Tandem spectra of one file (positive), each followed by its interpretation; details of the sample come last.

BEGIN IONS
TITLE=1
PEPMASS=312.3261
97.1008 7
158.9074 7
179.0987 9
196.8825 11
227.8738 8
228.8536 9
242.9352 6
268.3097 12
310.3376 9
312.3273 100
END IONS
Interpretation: Tentative composition C20H42NO+. This scan alone may not settle the call. Retention time: 759 s.

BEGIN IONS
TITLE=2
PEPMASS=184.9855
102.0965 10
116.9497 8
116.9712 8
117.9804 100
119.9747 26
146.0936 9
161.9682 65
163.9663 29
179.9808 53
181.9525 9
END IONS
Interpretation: Likely inorganic or metal-containing ion. Retention time: 763 s.

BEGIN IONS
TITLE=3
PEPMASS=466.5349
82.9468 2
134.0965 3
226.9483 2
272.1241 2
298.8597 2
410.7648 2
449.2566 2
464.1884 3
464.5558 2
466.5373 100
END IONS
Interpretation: Tentative composition C32H68N+. Retention time: 766 s.

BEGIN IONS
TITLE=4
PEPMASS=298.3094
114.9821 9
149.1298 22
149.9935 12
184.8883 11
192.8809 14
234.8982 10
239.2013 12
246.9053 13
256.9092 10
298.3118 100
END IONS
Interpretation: Composition C19H40NO+; not identified further. This scan alone may not settle the call. Retention time: 728 s.

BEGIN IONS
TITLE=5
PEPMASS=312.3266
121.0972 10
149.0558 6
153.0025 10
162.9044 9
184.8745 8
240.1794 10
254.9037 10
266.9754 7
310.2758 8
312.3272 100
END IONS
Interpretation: Tentative composition C20H42NO+. This scan alone may not settle the call. Retention time: 747 s.

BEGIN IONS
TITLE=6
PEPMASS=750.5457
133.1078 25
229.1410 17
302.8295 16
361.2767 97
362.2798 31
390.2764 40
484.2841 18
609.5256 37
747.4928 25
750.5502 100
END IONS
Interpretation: Likely the lipid PE O-38:6 (C43H76NO7P, [M+H]+). Retention time: 731 s.

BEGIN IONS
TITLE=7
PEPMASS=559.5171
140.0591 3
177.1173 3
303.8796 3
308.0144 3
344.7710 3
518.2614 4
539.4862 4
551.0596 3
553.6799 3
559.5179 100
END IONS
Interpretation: Tentative composition C34H68N2NaO2+. Another ion of the same compound would help confirm this. Retention time: 722 s.

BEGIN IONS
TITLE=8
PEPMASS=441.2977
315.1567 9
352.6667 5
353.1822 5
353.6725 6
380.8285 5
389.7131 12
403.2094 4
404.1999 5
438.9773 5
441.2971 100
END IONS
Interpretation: Tentative composition C26H42NaO4+. Another ion of the same compound would help confirm this. Retention time: 738 s.

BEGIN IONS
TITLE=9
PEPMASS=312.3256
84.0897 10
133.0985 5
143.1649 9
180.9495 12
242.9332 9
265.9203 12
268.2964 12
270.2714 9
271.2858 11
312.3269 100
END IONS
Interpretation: Tentative composition C20H42NO+. This scan alone may not settle the call. Retention time: 762 s.

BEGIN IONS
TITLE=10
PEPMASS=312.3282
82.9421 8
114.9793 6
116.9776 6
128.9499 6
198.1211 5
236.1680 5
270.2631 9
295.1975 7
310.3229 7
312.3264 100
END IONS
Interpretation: Tentative composition C20H42NO+. This scan alone may not settle the call. Retention time: 747 s.

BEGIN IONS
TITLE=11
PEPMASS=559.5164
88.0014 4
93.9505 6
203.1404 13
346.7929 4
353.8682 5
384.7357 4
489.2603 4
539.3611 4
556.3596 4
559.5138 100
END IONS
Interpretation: Composition C34H68N2NaO2+; not identified further. Another ion of the same compound would help confirm this. Retention time: 717 s.

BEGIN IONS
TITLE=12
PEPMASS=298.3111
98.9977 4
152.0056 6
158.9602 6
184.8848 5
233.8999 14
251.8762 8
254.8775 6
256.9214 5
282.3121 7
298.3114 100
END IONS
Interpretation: Tentative composition C19H40NO+. Retention time: 725 s.

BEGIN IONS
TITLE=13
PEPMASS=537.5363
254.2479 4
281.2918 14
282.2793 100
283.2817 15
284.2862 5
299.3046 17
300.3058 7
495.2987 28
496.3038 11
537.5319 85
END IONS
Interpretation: Ion C34H69N2O2+, likely [M+H]+ of C34H68N2O2; structure open. Retention time: 712 s.
Peaks:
- 254.2479 C16H32NO+
- 282.2793 C18H36NO+
- 299.3046 C18H39N2O+
- 537.5319 C34H69N2O2+ precursor
Possible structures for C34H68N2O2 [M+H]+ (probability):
- N-[2-(hexadecanoylamino)ethyl]hexadecanamide, CCCCCCCCCCCCCCCC(=O)NCCNC(=O)CCCCCCCCCCCCCCC (38%)
- 2-hexyl-N-[2-(2-hexyldecanoylamino)ethyl]decanamide, CCCCCCCCC(CCCCCC)C(=O)NCCNC(=O)C(CCCCCC)CCCCCCCC (4%)
- not listed (58%)

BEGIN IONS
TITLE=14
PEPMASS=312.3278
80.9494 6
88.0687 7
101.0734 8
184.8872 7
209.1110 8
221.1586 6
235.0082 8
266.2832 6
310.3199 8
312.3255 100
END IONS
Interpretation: Tentative composition C20H42NO+. This scan alone may not settle the call. Retention time: 761 s.

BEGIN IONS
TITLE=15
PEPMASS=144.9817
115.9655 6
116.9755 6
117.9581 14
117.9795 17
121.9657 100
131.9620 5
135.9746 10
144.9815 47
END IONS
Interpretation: Tentative composition C2H7ClO3P+. This scan alone may not settle the call. Some main peaks are unassigned, so the spectrum may be mixed. Retention time: 752 s.

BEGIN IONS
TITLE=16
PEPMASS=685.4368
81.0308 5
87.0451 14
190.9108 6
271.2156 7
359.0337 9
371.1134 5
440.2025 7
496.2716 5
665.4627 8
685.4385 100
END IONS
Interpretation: Composition C42H63NaO4P+; not identified further. Another ion of the same compound would help confirm this. Retention time: 734 s.

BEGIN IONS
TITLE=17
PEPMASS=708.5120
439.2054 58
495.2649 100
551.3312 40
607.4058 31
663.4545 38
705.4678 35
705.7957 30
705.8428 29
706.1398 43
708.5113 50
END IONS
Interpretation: Neutral losses: C2H7N to 663.4545. Retention time: 743 s.

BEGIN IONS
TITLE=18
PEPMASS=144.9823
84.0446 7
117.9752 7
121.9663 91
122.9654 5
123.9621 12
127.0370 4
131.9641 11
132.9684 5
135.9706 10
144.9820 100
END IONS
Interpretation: Likely inorganic or metal-containing ion. Retention time: 750 s.

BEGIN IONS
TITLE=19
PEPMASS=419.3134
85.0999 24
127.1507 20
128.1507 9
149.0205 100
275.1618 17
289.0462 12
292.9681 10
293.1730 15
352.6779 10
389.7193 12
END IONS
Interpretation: Composition C26H43O4+; not identified further. This scan alone may not settle the call. Some main peaks are unassigned, so the spectrum may be mixed. Retention time: 737 s.

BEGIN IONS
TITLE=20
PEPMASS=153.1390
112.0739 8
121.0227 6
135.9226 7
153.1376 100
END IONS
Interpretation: Tentative composition C9H17N2+. Retention time: 757 s.

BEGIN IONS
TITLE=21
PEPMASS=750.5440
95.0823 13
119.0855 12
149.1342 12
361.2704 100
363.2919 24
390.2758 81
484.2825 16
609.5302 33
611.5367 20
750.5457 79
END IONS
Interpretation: Composition C43H77NO7P+; not identified further. Retention time: 722 s.

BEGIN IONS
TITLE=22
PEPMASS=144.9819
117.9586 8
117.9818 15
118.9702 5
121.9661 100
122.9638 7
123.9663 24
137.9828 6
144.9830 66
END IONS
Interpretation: Likely inorganic or metal-containing ion. Retention time: 754 s.

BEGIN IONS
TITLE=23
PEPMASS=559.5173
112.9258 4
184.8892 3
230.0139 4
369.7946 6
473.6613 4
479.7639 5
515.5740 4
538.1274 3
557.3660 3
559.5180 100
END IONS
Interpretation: Tentative composition C34H68N2NaO2+. Another ion of the same compound would help confirm this. Retention time: 714 s.

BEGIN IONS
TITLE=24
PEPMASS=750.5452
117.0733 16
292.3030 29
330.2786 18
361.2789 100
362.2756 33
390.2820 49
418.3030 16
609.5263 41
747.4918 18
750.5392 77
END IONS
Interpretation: Ion C43H77NO7P+, likely [M+H]+ of C43H76NO7P; structure open. Retention time: 721 s.
Peaks:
- 330.2786 C22H36NO+
- 361.2789 C26H35N+•
- 390.2820 C27H36NO+
- 609.5263 C41H69O3+
- 750.5392 C43H77NO7P+ precursor

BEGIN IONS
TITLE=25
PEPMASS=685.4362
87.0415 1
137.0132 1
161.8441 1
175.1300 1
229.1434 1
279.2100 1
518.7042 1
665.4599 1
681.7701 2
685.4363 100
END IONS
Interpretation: Tentative composition C42H63NaO4P+. Another ion of the same compound would help confirm this. Retention time: 744 s.

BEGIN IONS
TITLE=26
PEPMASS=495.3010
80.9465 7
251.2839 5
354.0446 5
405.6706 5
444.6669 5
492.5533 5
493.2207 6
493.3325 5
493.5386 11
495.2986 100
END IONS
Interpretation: Composition C29H45NaO3P+; not identified further. Another ion of the same compound would help confirm this. Retention time: 711 s.

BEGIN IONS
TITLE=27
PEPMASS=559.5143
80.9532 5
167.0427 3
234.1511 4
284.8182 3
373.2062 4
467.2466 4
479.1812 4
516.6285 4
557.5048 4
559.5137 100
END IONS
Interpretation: Tentative composition C34H68N2NaO2+. Another ion of the same compound would help confirm this. Retention time: 713 s.

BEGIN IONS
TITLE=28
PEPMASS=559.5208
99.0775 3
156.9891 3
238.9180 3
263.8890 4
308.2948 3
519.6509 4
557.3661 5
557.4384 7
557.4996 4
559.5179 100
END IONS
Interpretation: Tentative composition C34H68N2NaO2+. Another ion of the same compound would help confirm this. Retention time: 718 s.

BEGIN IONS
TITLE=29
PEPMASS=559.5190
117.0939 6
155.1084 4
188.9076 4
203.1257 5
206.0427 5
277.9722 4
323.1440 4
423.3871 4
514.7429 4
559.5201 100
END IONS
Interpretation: Tentative composition C34H68N2NaO2+. Another ion of the same compound would help confirm this. Retention time: 715 s.

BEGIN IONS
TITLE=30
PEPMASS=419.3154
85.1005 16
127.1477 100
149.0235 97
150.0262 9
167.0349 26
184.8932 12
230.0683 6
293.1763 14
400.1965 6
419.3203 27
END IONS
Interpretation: Composition C26H43O4+; not identified further. This scan alone may not settle the call. Retention time: 738 s.
Peaks:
- 85.1005 C6H13+
- 127.1477 C9H19+
- 149.0235 C8H5O3+
- 167.0349 C8H7O4+
- 293.1763 C17H25O4+
- 419.3203 C26H43O4+ precursor

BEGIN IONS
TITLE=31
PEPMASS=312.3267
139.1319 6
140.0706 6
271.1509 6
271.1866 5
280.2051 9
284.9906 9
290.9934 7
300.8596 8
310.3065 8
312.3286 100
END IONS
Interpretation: Tentative composition C20H42NO+. This scan alone may not settle the call. Retention time: 750 s.

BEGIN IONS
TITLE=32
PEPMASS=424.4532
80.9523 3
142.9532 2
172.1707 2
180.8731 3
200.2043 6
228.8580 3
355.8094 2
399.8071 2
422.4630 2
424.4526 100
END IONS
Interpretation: Unassigned. Retention time: 771 s.

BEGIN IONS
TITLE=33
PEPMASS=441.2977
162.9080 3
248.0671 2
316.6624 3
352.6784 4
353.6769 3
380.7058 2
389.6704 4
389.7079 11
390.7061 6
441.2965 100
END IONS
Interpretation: Tentative composition C26H42NaO4+. Another ion of the same compound would help confirm this. Retention time: 746 s.

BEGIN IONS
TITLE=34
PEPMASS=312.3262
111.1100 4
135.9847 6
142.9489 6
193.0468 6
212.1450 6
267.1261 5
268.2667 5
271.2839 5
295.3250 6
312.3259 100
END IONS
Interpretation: Tentative composition C20H42NO+. This scan alone may not settle the call. Retention time: 758 s.

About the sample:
Source: Mus musculus
MS platform: maXis
Study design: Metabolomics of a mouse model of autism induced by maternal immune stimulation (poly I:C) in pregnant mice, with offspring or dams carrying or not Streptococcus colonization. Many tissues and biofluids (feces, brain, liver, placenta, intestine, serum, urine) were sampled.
Material: urine
Treatment: poly I:C, Streptococcus
Dataset: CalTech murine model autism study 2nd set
